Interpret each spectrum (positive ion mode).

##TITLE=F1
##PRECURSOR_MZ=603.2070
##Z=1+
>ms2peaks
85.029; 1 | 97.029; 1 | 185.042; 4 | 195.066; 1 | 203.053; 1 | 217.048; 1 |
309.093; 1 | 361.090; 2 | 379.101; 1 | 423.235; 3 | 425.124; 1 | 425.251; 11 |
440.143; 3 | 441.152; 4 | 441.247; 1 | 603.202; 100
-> Fragments with one fitting formula: 97.029 C5H5O2+, 85.029 C4H5O2+. Formula: undetermined. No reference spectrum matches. Retention time: 208 s.

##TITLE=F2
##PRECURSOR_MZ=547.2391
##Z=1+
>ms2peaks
107.086; 6 (C8H11+) | 109.065; 4 | 109.102; 3 | 121.101; 6 (C9H13+) | 133.101; 100 (C10H13+) | 135.080; 6 (C9H11O+) |
137.096; 41 (C9H13O+) | 149.133; 10 (C11H17+) | 163.148; 3 | 173.132; 6 (C13H17+) | 191.143; 47 (C13H19O+) | 209.153; 10 (C13H21O2+) |
450.135; 3
-> Likely formula C25H38O13 ([M+H]+, ion C25H39O13+). Estimated probability 0.90. Retention time: 211 s.
Candidates for C25H38O13 [M+H]+, with the chance of each: CC1=CC(=O)CC(C)(C)C1C=CC(C)OC1OC(CO)C(O)C(O)C1OC1OC(C(=O)O)C(O)C(O)C1O 0.18; CC1=CC(=O)CC(C)(C)C1C=CC(C)OC1OC(CO)C(OC2OC(C(=O)O)C(O)C(O)C2O)C(O)C1O 0.15; CC1=CC(=O)CC(C)(C)C1C=CC(C)OC1OC(CO)C(O)C(OC2OC(C(=O)O)C(O)C(O)C2O)C1O (in silico) 0.04; other 0.63

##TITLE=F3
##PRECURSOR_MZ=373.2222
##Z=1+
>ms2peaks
81.070; 5 (C6H9+) | 83.050; 4 (C5H7O+) | 83.086; 3 | 85.029; 5 (C4H5O2+) | 93.070; 3 | 95.086; 16 (C7H11+) |
99.081; 3 | 105.070; 3 | 107.086; 9 (C8H11+) | 109.065; 3 | 109.102; 66 (C8H13+) | 119.086; 39 (C9H11+) |
121.101; 11 (C9H13+) | 123.081; 7 (C8H11O+) | 123.117; 5 (C9H15+) | 133.101; 18 (C10H13+) | 135.117; 100 (C10H15+) | 137.096; 11 (C9H13O+) |
149.132; 7 (C11H17+) | 151.039; 5 (C8H7O3+) | 151.112; 6 (C10H15O+) | 151.148; 9 (C11H19+) | 153.127; 2 | 165.164; 3 |
175.148; 54 (C13H19+) | 193.159; 64 (C13H21O+) | 211.169; 36 (C13H23O2+)
-> Likely formula C19H32O7 ([M+H]+, ion C19H33O7+). Class: Fatty Acyls. Estimated probability 0.98. Retention time: 212 s.
Candidates for C19H32O7 [M+H]+, with the chance of each: CC1=CC(=O)CC(C)(C)C1CCC(C)OC1OC(CO)C(O)C(O)C1O 0.12; other 0.88

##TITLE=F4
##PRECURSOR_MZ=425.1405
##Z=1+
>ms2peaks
85.029; 1 | 149.060; 4 (C9H9O2+) | 150.063; 3 | 177.055; 9 (C10H9O3+) | 177.088; 5 (C9H14NaO2+) | 178.058; 11 |
191.071; 1 | 192.074; 1 | 195.065; 6 (C10H11O4+) | 196.069; 7 | 203.052; 2 | 207.065; 2 |
209.081; 33 (C11H13O4+) | 210.084; 48 | 227.053; 2 | 339.141; 20 (C15H24NaO7+ (loss of C3H2O3)) | 363.140; 1 | 381.101; 1 |
381.152; 56 (C17H26NaO8+ (loss of CO2)) | 425.141; 100 (C18H26NaO10+ (precursor))
-> Likely formula C18H26O10 ([M+Na]+, ion C18H26NaO10+). A better scan would help confirm this. Estimated probability 0.82. Retention time: 212 s.

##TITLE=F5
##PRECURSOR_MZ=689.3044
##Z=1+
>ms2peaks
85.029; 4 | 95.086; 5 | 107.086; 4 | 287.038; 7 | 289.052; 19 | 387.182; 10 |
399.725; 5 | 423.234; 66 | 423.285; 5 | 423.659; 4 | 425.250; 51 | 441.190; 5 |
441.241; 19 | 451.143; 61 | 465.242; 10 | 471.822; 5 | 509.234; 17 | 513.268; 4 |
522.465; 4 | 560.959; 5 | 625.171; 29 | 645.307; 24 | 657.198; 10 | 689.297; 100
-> Fragments with one fitting formula: 107.086 C8H11+, 95.086 C7H11+, 85.029 C4H5O2+. Formula: undetermined. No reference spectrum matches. Retention time: 214 s.

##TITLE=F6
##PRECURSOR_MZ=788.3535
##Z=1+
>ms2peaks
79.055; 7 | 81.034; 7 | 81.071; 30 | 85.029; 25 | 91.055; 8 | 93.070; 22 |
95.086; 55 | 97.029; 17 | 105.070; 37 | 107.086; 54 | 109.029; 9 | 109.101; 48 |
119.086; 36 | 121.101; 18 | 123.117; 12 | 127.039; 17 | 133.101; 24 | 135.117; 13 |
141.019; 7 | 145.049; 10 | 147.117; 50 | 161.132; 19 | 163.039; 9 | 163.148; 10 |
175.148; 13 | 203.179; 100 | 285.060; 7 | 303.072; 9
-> Fragments with one fitting formula: 163.148 C12H19+, 161.132 C12H17+, 147.117 C11H15+, 141.019 C6H5O4+, 135.117 C10H15+, 133.101 C10H13+, 127.039 C6H7O3+, 123.117 C9H15+, 121.101 C9H13+, 119.086 C9H11+, 109.101 C8H13+, 109.029 C6H5O2+, 107.086 C8H11+, 105.070 C8H9+, 97.029 C5H5O2+, 95.086 C7H11+, 93.070 C7H9+, 91.055 C7H7+, 85.029 C4H5O2+, 81.071 C6H9+, 81.034 C5H5O+, 79.055 C6H7+. Formula: undetermined. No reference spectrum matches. Retention time: 215 s.

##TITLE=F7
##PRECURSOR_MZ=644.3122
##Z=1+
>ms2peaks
79.055; 5 (C6H7+) | 81.070; 27 (C6H9+) | 85.029; 4 | 91.055; 5 (C7H7+) | 93.070; 17 (C7H9+) | 95.086; 43 (C7H11+) |
105.070; 26 (C8H9+) | 107.086; 41 (C8H11+) | 109.102; 38 (C8H13+) | 119.086; 22 (C9H11+) | 121.101; 15 (C9H13+) | 123.117; 9 (C9H15+) |
133.101; 19 (C10H13+) | 135.117; 11 (C10H15+) | 141.018; 3 | 147.117; 42 (C11H15+) | 149.132; 3 | 159.029; 4 (C6H7O5+) |
161.132; 16 (C12H17+) | 163.148; 11 (C12H19+) | 175.148; 8 (C13H19+) | 177.039; 2 | 203.179; 100 (C15H23+) | 221.190; 6 (C15H25O+)
-> Ion formula probably C27H50NO16+. Another ion of the same compound would help confirm this. Estimated probability 0.72. Retention time: 215 s.

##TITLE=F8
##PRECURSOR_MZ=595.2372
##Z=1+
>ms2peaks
81.070; 3 | 85.029; 4 | 95.086; 4 | 107.086; 3 | 109.102; 3 | 123.006; 4 |
135.117; 3 | 151.000; 3 | 155.032; 8 (C5H8NaO4+) | 167.071; 3 | 181.050; 3 | 197.005; 9 (C6H6NaO6+) |
199.021; 23 (C6H8NaO6+) | 217.031; 8 (C6H10NaO7+) | 243.172; 12 (C15H24NaO+) | 245.188; 9 (C15H26NaO+) | 261.182; 9 | 286.047; 14 (C15H10O6+•) |
287.056; 4 | 301.071; 64 (C16H13O6+) | 401.193; 45 (C21H30NaO6+) | 403.209; 20 (C21H32NaO6+) | 417.157; 4 | 419.204; 99 (C21H32NaO7+) |
421.220; 9 (C21H34NaO7+) | 437.217; 6 | 551.243; 6 | 595.236; 100 (C27H40NaO13+ (precursor))
-> Ion formula probably C27H40NaO13+. Another ion of the same compound would help confirm this. Estimated probability 0.58. Retention time: 216 s.

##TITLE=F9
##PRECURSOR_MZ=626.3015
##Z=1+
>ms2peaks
79.055; 6 (C6H7+) | 81.070; 37 (C6H9+) | 85.029; 4 (C4H5O2+) | 91.055; 7 (C7H7+) | 93.070; 25 (C7H9+) | 95.086; 57 (C7H11+) |
103.039; 2 | 105.070; 34 (C8H9+) | 107.086; 58 (C8H11+) | 109.102; 45 (C8H13+) | 119.086; 30 (C9H11+) | 121.101; 18 (C9H13+) |
123.117; 12 (C9H15+) | 133.101; 24 (C10H13+) | 135.117; 19 (C10H15+) | 141.018; 3 | 147.117; 52 (C11H15+) | 149.133; 3 |
159.029; 3 | 161.132; 20 (C12H17+) | 163.148; 15 (C12H19+) | 175.148; 10 (C13H19+) | 203.179; 100 (C15H23+) | 221.190; 5 (C15H25O+)
-> Likely formula C27H44O15 ([M+NH4]+, ion C27H48NO15+). Estimated probability 0.77. Retention time: 216 s.

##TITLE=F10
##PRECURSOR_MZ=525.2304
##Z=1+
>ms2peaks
81.070; 13 (C6H9+) | 95.086; 9 (C7H11+) | 107.086; 4 (C8H11+) | 109.102; 7 (C8H13+) | 123.117; 9 (C9H15+) | 137.133; 4 (C10H17+) |
149.132; 5 (C11H17+) | 163.075; 38 (C10H11O2+) | 173.057; 7 (C9H10NaO2+) | 181.049; 18 (C9H9O4+) | 182.053; 13 | 217.047; 70 (C10H10NaO4+) |
243.047; 8 | 245.063; 16 (C8H14NaO7+) | 259.059; 6 (C12H12NaO5+) | 259.168; 5 | 277.177; 7 (C15H26NaO3+) | 287.037; 24 (C9H12NaO9+) |
289.050; 37 | 291.267; 5 | 349.089; 12 | 361.089; 63 | 421.220; 5 (C21H34NaO7+) | 439.232; 7 (C21H36NaO8+ (loss of C3H2O3)) |
463.230; 19 (C23H36NaO8+ (loss of CH2O3)) | 481.241; 49 (C23H38NaO9+ (loss of CO2)) | 507.220; 26 (C24H36NaO10+ (loss of H2O)) | 525.228; 100 (C24H38NaO11+ (precursor))
-> Likely formula C24H38O11 ([M+Na]+, ion C24H38NaO11+). A better scan would help confirm this. Estimated probability 0.86. Retention time: 218 s.

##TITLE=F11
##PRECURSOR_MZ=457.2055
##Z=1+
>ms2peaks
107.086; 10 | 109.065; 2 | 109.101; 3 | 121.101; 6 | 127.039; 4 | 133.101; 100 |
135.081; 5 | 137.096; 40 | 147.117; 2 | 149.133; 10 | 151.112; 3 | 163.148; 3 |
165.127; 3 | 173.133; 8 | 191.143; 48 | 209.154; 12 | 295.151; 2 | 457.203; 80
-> Precursor loses C12H20O10 to 133.101. Fragments with one fitting formula: 173.133 C13H17+, 149.133 C11H17+, 137.096 C9H13O+, 133.101 C10H13+, 121.101 C9H13+, 107.086 C8H11+. Ranked ion formulas (unconfirmed): C22H33O10+, score 0.40. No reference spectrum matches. Retention time: 220 s.

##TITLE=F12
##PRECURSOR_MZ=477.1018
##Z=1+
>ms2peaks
163.039; 14 (C9H7O3+) | 286.047; 22 (C15H10O6+•) | 301.070; 100 (C16H13O6+) | 477.104; 2 (C22H21O12+ (precursor))
-> Likely formula C22H20O12 ([M+H]+, ion C22H21O12+). Estimated probability 0.72. Retention time: 220 s.
Candidates for C22H20O12 [M+H]+, with the chance of each: Diosmetin 7-glucuronide, COc1ccc(-c2cc(=O)c3c(O)cc(OC4OC(C(=O)O)C(O)C(O)C4O)cc3o2)cc1O 0.05; 6-O-Methylscutellarin, COc1c(OC2OC(C(=O)O)C(O)C(O)C2O)cc2oc(-c3ccc(O)cc3)cc(=O)c2c1O 0.05; Chrysoeriol glucuronide, COc1cc(-c2cc(=O)c3c(O)cc(OC4OC(C(=O)O)C(O)C(O)C4O)cc3o2)ccc1O 0.04; other 0.86

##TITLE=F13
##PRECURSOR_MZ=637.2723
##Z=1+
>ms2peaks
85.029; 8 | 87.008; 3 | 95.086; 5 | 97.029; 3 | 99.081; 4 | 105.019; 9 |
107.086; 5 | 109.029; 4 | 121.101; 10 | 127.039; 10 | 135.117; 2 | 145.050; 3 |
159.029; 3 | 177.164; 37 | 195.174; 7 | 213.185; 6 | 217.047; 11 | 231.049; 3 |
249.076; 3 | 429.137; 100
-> Ion formula probably C28H45O16+. Another ion of the same compound would help confirm this. Retention time: 221 s.

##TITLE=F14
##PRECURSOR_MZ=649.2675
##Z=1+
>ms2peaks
85.029; 3 (C4H5O2+) | 95.086; 2 (C7H11+) | 107.086; 2 (C8H11+) | 119.086; 2 (C9H11+) | 145.101; 2 (C11H13+) | 151.000; 5 (C5H4NaO4+) |
155.031; 3 (C5H8NaO4+) | 171.117; 1 (C13H15+) | 181.010; 4 (C6H6NaO5+) | 187.148; 3 (C14H19+) | 199.021; 6 (C6H8NaO6+) | 201.164; 2 (C15H21+) |
203.143; 3 (C14H19O+) | 217.032; 3 (C6H10NaO7+) | 233.027; 5 (C6H10NaO8+) | 235.042; 10 (C6H12NaO8+) | 243.172; 3 (C15H24NaO+) | 245.188; 4 (C15H26NaO+) |
261.182; 10 (C15H26NaO2+) | 401.193; 4 | 403.209; 6 (C21H32NaO6+) | 419.205; 5 (C21H32NaO7+) | 437.215; 14 (C21H34NaO8+) | 439.230; 28 (C21H36NaO8+) |
455.225; 21 (C21H36NaO9+) | 613.246; 5 | 631.257; 8 (C27H44NaO15+ (loss of H2O)) | 649.268; 100 (C27H46NaO16+ (precursor))
-> Ion formula probably C27H46NaO16+. A better scan would help confirm this. Estimated probability 0.78. Retention time: 222 s.

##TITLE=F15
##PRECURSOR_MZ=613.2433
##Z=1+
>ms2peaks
81.070; 13 (C6H9+) | 85.029; 12 (C4H5O2+) | 93.070; 8 (C7H9+) | 95.086; 20 (C7H11+) | 105.070; 12 (C8H9+) | 107.086; 18 (C8H11+) |
109.102; 14 (C8H13+) | 119.086; 13 (C9H11+) | 121.101; 7 (C9H13+) | 133.101; 10 (C10H13+) | 147.117; 14 (C11H15+) | 148.120; 7 |
155.032; 22 (C5H8NaO4+) | 161.133; 8 (C12H17+) | 187.148; 7 (C14H19+) | 199.022; 7 (C6H8NaO6+) | 203.179; 26 (C15H23+) | 204.183; 25 |
217.032; 20 (C6H10NaO7+) | 243.172; 19 (C15H24NaO+) | 245.188; 8 (C15H26NaO+) | 261.182; 62 (C15H26NaO2+) | 393.225; 11 (C20H34NaO6+) | 403.208; 7 (C21H32NaO6+) |
419.204; 33 (C21H32NaO7+) | 421.220; 14 (C21H34NaO7+) | 437.214; 74 (C21H34NaO8+) | 613.246; 100 (C27H42NaO14+ (precursor))
-> Likely formula C27H42O14 ([M+Na]+, ion C27H42NaO14+). Estimated probability 0.77. Retention time: 223 s.

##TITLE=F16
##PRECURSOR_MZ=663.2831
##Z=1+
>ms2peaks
151.000; 7 (C5H4NaO4+) | 155.031; 4 (C5H8NaO4+) | 181.011; 5 (C6H6NaO5+) | 199.021; 10 (C6H8NaO6+) | 217.032; 3 (C6H10NaO7+) | 233.026; 5 (C6H10NaO8+) |
235.042; 9 (C6H12NaO8+) | 243.172; 4 (C15H24NaO+) | 245.187; 4 (C15H26NaO+) | 249.058; 3 (C7H14NaO8+) | 261.182; 12 (C15H26NaO2+) | 401.193; 4 |
403.209; 9 (C21H32NaO6+) | 419.204; 9 (C21H32NaO7+) | 421.219; 2 | 433.218; 2 | 435.234; 2 | 437.215; 9 (C21H34NaO8+) |
439.230; 11 (C21H36NaO8+) | 451.230; 8 (C22H36NaO8+) | 453.246; 14 (C22H38NaO8+) | 455.225; 15 (C21H36NaO9+) | 469.241; 10 (C22H38NaO9+) | 613.247; 8 |
627.260; 2 | 631.256; 4 (C27H44NaO15+ (loss of CH4O)) | 645.272; 8 (C28H46NaO15+ (loss of H2O)) | 663.283; 100 (C28H48NaO16+ (precursor))
-> Ion formula probably C28H48NaO16+. Another ion of the same compound would help confirm this. Estimated probability 0.76. Retention time: 224 s.

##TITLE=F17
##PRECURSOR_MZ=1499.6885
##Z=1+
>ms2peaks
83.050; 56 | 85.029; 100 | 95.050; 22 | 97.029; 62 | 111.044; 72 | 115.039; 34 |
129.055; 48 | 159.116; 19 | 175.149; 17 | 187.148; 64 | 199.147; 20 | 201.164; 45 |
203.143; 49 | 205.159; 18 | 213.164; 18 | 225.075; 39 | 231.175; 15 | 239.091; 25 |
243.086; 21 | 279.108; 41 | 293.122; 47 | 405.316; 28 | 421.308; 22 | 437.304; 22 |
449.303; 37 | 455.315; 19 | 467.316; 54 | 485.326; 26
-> Fragments with one fitting formula: 129.055 C6H9O3+, 115.039 C5H7O3+, 111.044 C6H7O2+, 97.029 C5H5O2+, 95.050 C6H7O+, 85.029 C4H5O2+, 83.050 C5H7O+. Formula: undetermined. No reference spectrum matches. Retention time: 224 s.

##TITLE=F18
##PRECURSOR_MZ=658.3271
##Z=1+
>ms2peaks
79.055; 4 (C6H7+) | 81.070; 23 (C6H9+) | 85.029; 4 (C4H5O2+) | 91.055; 4 (C7H7+) | 93.070; 14 (C7H9+) | 95.086; 39 (C7H11+) |
105.070; 23 (C8H9+) | 107.086; 35 (C8H11+) | 109.102; 35 (C8H13+) | 119.086; 22 (C9H11+) | 121.101; 14 (C9H13+) | 123.117; 9 (C9H15+) |
133.101; 18 (C10H13+) | 135.117; 10 (C10H15+) | 141.018; 3 | 147.117; 39 (C11H15+) | 149.132; 2 | 151.112; 3 |
159.029; 4 | 161.132; 14 (C12H17+) | 163.148; 9 (C12H19+) | 173.044; 4 | 175.148; 7 (C13H19+) | 203.179; 100 (C15H23+) |
205.196; 2 | 221.190; 6 (C15H25O+)
-> Ion formula probably C28H52NO16+. Estimated probability 0.50. Retention time: 226 s.

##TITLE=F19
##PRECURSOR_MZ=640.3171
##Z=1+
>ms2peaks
79.055; 7 (C6H7+) | 81.070; 37 (C6H9+) | 85.029; 6 (C4H5O2+) | 91.055; 8 (C7H7+) | 93.070; 26 (C7H9+) | 95.086; 54 (C7H11+) |
97.101; 2 | 105.070; 36 (C8H9+) | 107.086; 55 (C8H11+) | 109.101; 46 (C8H13+) | 119.086; 29 (C9H11+) | 121.101; 18 (C9H13+) |
123.117; 12 (C9H15+) | 133.101; 24 (C10H13+) | 135.117; 16 (C10H15+) | 141.018; 4 (C6H5O4+) | 147.117; 55 (C11H15+) | 149.132; 3 |
151.112; 2 | 159.029; 4 | 161.132; 20 (C12H17+) | 163.148; 13 (C12H19+) | 173.044; 3 | 175.148; 9 (C13H19+) |
203.179; 100 (C15H23+) | 221.190; 4 (C15H25O+) | 281.174; 14 (C16H25O4+)
-> Likely formula C28H46O15 ([M+NH4]+, ion C28H50NO15+). Another ion of the same compound would help confirm this. Estimated probability 0.72. Retention time: 227 s.

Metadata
Organism: Stachytarpheta cayennensis
Acquired on: Q Exactive
Material: plant
Extract: methanol-water (4:1)
Method: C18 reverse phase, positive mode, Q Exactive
Latitude and longitude as deposited: 21.62 N, 158.02 W
Study: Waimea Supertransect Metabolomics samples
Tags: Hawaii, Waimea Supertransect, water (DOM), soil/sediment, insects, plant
